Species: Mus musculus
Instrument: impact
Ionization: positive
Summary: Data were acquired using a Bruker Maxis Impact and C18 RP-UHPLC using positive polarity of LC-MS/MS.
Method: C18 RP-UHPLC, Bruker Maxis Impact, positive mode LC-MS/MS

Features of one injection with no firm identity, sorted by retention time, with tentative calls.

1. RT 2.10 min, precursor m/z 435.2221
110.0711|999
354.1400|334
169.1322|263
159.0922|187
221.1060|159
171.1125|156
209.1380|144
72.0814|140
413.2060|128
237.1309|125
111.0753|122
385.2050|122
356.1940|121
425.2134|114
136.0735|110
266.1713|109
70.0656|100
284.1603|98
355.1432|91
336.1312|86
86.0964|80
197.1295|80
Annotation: By mass alone: 171.1125 C8H15N2O2+, 110.0711 C5H8N3+, 86.0964 C5H12N+. Possible markers: 110.0711 (histidine immonium).

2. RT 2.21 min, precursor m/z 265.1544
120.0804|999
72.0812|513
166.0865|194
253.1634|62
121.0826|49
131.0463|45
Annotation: C14H21N2O3+; most likely C14H20N2O3 as [M+H]+. No structure assigned. Likely class: Carboxylic acids and derivatives. This scan alone may not settle the call.

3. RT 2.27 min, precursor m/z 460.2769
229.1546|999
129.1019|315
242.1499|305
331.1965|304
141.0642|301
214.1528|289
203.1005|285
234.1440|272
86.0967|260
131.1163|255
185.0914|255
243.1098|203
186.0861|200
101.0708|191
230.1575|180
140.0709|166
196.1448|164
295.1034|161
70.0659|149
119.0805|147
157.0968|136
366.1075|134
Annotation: C20H38N5O7+; most likely C20H37N5O7 as [M+H]+. No structure assigned. This scan alone may not settle the call.

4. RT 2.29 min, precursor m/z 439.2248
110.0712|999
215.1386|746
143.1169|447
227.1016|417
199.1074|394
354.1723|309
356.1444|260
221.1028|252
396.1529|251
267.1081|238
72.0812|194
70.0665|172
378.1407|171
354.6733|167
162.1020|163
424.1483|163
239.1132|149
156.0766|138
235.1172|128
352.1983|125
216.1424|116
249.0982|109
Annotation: By mass alone: 162.1020 C9H12N3+.

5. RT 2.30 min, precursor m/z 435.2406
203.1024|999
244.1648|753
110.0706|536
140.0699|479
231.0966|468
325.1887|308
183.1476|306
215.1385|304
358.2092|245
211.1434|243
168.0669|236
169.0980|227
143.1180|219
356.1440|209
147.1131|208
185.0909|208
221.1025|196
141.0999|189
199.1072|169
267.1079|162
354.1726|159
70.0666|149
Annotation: By mass alone: 140.0699 C7H10NO2+, 110.0706 C5H8N3+. Possible markers: 110.0706 (histidine immonium).

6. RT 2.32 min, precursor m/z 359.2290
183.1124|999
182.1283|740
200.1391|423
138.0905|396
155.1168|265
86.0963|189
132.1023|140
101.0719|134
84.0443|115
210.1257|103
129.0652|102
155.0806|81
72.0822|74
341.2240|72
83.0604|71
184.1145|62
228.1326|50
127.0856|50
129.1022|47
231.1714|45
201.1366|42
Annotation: Peaks explained: 200.1391 C9H18N3O2+, 183.1124 C9H15N2O2+, 182.1283 C9H16N3O+, 138.0905 C8H12NO+. Tentatively Gln-Val-Leu, CC(C)CC(NC(=O)C(NC(=O)C(N)CCC(N)=O)C(C)C)C(=O)O or a related isomer (C16H30N4O5, [M+H]+). Likely class: Carboxylic acids and derivatives.
Chance of each structure for C16H30N4O5 [M+H]+: Gln-Val-Leu, CC(C)CC(NC(=O)C(NC(=O)C(N)CCC(N)=O)C(C)C)C(=O)O 37% | Gln-Val-Ile, CCC(C)C(NC(=O)C(NC(=O)C(N)CCC(N)=O)C(C)C)C(=O)O 11% | none of these 52%

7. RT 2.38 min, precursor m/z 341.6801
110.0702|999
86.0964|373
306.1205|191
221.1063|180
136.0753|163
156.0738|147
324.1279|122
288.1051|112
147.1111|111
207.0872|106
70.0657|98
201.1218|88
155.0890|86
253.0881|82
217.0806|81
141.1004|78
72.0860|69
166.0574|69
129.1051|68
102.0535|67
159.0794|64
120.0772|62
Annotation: By mass alone: 136.0753 C8H10NO+, 110.0702 C5H8N3+, 86.0964 C5H12N+. Possible markers: 136.0753 (tyrosine immonium), 110.0702 (histidine immonium), 86.0964 (leucine or isoleucine immonium).

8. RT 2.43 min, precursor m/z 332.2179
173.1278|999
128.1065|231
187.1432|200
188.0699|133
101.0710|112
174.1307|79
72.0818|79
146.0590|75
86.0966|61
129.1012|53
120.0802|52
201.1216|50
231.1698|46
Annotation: Assigned ions: 187.1432 C9H19N2O2+, 173.1278 C8H17N2O2+, 146.0590 C9H8NO+, 128.1065 C7H14NO+, 101.0710 C4H9N2O+, 86.0966 C5H12N+. C15H30N3O5+; most likely C15H29N3O5 as [M+H]+. No structure assigned. Likely class: Carboxylic acids and derivatives.
Chance of each structure for C15H29N3O5 [M+H]+: Thr-Val-Ile, CCC(C)C(NC(=O)C(NC(=O)C(N)C(C)O)C(C)C)C(=O)O 19% | Thr-Val-Leu, CC(C)CC(NC(=O)C(NC(=O)C(N)C(C)O)C(C)C)C(=O)O 17% | none of these 64%

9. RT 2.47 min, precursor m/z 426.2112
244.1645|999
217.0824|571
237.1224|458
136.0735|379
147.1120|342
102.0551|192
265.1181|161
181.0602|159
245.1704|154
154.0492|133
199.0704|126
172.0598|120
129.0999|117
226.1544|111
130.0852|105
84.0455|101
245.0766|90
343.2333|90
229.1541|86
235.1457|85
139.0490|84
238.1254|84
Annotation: By mass alone: 154.0492 C7H8NO3+, 147.1120 C6H15N2O2+, 102.0551 C4H8NO2+.

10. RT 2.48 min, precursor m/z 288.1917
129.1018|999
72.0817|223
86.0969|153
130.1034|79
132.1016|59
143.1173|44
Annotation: C13H26N3O4+; most likely C13H25N3O4 as [M+H]+. No structure assigned. This scan alone may not settle the call.
Chance of each structure for C13H25N3O4 [M+H]+: Gly-Val-Leu, CC(C)CC(NC(=O)C(NC(=O)CN)C(C)C)C(=O)O 8% | Gly-Val-Ile, CCC(C)C(NC(=O)C(NC(=O)CN)C(C)C)C(=O)O 5% | Gly-Ile-Val, CCC(C)C(NC(=O)CN)C(=O)NC(C(=O)O)C(C)C 4% | none of these 83%

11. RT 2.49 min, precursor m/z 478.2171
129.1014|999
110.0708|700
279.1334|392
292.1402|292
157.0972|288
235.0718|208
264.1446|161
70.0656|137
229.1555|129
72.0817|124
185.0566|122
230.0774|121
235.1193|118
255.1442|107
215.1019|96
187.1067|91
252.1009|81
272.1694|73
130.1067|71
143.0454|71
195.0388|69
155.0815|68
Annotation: By mass alone: 155.0815 C7H11N2O2+, 110.0708 C5H8N3+. Possible markers: 110.0708 (histidine immonium).

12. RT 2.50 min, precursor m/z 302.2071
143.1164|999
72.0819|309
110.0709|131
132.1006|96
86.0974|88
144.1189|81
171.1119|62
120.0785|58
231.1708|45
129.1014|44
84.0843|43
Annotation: C14H28N3O4+; most likely C14H27N3O4 as [M+H]+. No structure assigned. This scan alone may not settle the call.
Chance of each structure for C14H27N3O4 [M+H]+: Ala-Leu-Val, CC(C)CC(NC(=O)C(C)N)C(=O)NC(C(=O)O)C(C)C 11% | Ala-Ile-Val, CCC(C)C(NC(=O)C(C)N)C(=O)NC(C(=O)O)C(C)C 10% | Leu-Ala-Val, CC(C)CC(N)C(=O)NC(C)C(=O)NC(C(=O)O)C(C)C 3% | none of these 76%

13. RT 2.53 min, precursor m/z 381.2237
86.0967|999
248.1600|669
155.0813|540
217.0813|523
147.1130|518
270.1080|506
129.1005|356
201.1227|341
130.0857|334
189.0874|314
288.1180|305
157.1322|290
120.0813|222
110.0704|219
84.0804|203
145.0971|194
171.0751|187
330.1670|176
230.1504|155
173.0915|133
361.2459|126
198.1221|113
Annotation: By mass alone: 155.0813 C7H11N2O2+, 130.0857 C6H12NO2+, 86.0967 C5H12N+. Possible markers: 86.0967 (leucine or isoleucine immonium).

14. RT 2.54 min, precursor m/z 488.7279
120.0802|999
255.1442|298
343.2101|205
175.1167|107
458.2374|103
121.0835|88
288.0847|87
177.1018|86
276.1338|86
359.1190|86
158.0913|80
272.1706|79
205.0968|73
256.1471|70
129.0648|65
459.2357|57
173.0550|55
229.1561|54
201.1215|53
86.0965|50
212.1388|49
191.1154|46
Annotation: By mass alone: 158.0913 C6H12N3O2+, 129.0648 C5H9N2O2+, 120.0802 C8H10N+. Possible markers: 120.0802 (phenylalanine immonium).

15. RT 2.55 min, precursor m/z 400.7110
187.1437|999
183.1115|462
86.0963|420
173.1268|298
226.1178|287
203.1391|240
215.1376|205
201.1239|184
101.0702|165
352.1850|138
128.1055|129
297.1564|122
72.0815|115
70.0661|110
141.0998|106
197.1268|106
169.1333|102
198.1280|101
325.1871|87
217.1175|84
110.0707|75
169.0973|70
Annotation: By mass alone: 169.1333 C9H17N2O+, 101.0702 C4H9N2O+, 86.0963 C5H12N+. Possible markers: 86.0963 (leucine or isoleucine immonium).

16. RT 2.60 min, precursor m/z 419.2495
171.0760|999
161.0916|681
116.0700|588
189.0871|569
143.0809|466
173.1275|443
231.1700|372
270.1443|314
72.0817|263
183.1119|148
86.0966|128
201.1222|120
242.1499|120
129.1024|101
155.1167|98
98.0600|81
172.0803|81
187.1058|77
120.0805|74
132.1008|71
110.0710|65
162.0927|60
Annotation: Tentatively CC(C)CC(NC(=O)C(NC(=O)C(NC(=O)C(N)CO)C(C)O)C(C)C)C(=O)O or a related isomer (C18H34N4O7, [M+H]+). Likely class: Carboxylic acids and derivatives.
Chance of each structure for C18H34N4O7 [M+H]+: CC(C)CC(NC(=O)C(NC(=O)C(NC(=O)C(N)CO)C(C)O)C(C)C)C(=O)O 22% | CCC(C)C(NC(=O)C(NC(=O)C(NC(=O)C(N)CO)C(C)O)C(C)C)C(=O)O (in silico) 4% | none of these 74%

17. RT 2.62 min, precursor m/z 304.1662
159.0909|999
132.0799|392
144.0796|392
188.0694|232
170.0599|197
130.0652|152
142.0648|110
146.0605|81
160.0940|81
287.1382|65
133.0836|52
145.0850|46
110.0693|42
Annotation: Peaks explained: 159.0909 C10H11N2+, 132.0799 C9H10N+. Likely tryptophylvaline, CC(C)C(NC(=O)C(N)Cc1c[nH]c2ccccc12)C(=O)O or a close isomer (C16H21N3O3, [M+H]+). Likely class: Carboxylic acids and derivatives.
Chance of each structure for C16H21N3O3 [M+H]+: tryptophylvaline, CC(C)C(NC(=O)C(N)Cc1c[nH]c2ccccc12)C(=O)O 71% | none of these 29%

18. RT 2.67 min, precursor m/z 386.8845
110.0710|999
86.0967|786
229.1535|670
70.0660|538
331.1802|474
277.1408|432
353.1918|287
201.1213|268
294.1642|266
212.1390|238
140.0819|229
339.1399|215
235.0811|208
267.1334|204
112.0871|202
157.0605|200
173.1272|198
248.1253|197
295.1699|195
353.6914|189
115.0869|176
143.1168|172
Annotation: By mass alone: 157.0605 C6H9N2O3+, 110.0710 C5H8N3+, 86.0967 C5H12N+. Possible markers: 110.0710 (histidine immonium), 86.0967 (leucine or isoleucine immonium).

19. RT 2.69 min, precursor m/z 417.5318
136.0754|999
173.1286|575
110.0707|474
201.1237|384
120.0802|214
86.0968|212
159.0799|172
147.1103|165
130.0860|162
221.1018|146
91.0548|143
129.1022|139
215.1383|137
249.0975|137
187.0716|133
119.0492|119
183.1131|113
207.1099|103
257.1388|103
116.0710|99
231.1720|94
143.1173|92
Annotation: By mass alone: 136.0754 C8H10NO+, 120.0802 C8H10N+, 110.0707 C5H8N3+. Possible markers: 136.0754 (tyrosine immonium), 120.0802 (phenylalanine immonium), 110.0707 (histidine immonium).

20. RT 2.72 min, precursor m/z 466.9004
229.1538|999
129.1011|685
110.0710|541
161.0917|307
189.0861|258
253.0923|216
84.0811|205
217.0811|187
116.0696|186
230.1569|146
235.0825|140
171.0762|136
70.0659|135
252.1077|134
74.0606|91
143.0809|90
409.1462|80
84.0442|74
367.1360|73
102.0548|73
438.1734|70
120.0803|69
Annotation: By mass alone: 161.0917 C6H13N2O3+, 116.0696 C5H10NO2+, 110.0710 C5H8N3+. Possible markers: 110.0710 (histidine immonium).

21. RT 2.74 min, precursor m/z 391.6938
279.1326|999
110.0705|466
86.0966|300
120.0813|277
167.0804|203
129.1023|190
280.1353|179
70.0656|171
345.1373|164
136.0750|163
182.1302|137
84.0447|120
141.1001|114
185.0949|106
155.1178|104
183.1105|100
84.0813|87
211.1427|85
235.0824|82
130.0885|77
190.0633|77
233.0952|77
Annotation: By mass alone: 129.1023 C6H13N2O+, 110.0705 C5H8N3+, 86.0966 C5H12N+. Possible markers: 110.0705 (histidine immonium), 86.0966 (leucine or isoleucine immonium).

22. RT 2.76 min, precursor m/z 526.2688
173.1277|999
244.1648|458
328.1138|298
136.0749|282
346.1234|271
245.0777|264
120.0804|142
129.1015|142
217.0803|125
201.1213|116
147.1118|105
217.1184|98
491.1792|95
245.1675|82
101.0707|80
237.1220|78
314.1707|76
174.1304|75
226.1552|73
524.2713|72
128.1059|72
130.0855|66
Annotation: By mass alone: 173.1277 C8H17N2O2+, 136.0749 C8H10NO+, 120.0804 C8H10N+. Possible markers: 136.0749 (tyrosine immonium).
